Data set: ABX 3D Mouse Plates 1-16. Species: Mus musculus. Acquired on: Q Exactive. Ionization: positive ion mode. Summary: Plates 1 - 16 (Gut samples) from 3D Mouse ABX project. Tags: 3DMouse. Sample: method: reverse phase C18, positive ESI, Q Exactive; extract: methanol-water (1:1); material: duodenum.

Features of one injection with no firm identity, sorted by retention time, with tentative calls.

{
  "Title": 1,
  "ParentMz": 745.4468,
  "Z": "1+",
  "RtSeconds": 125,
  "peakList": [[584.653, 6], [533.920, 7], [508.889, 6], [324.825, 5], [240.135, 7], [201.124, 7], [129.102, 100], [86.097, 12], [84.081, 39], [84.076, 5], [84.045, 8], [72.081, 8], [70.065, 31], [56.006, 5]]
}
Fragments with one fitting formula: 86.097 C5H12N+, 84.081 C5H10N+, 84.045 C4H6NO+, 72.081 C4H10N+, 70.065 C4H8N+.

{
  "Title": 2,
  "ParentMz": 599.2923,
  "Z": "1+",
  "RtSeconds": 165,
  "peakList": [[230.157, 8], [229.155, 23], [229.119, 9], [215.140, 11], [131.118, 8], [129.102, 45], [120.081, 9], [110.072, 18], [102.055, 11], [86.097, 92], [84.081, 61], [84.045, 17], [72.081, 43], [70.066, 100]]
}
Formula candidates: C27H43N4O11+ (score 0.11, explains 97%). Fragments with one fitting formula: 131.118 C6H15N2O+, 120.081 C8H10N+, 110.072 C5H8N3+, 102.055 C4H8NO2+, 86.097 C5H12N+, 84.081 C5H10N+, 84.045 C4H6NO+, 72.081 C4H10N+, 70.066 C4H8N+.

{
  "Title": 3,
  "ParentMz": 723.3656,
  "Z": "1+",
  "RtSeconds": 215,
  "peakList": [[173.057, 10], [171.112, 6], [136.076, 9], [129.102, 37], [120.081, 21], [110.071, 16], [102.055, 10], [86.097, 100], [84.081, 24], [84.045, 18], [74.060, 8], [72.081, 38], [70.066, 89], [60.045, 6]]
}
Tentative composition C35H52N6NaO9+. This ion alone may not settle the call.
Annotated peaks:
- 60.045: C2H6NO+
- 70.066: C4H8N+
- 72.081: C4H10N+
- 74.060: C3H8NO+
- 84.045: C4H6NO+
- 84.081: C5H10N+
- 86.097: C5H12N+
- 102.055: C4H8NO2+
- 110.071: C5H8N3+
- 120.081: C8H10N+
- 136.076: C8H10NO+
- 171.112: C8H15N2O2+
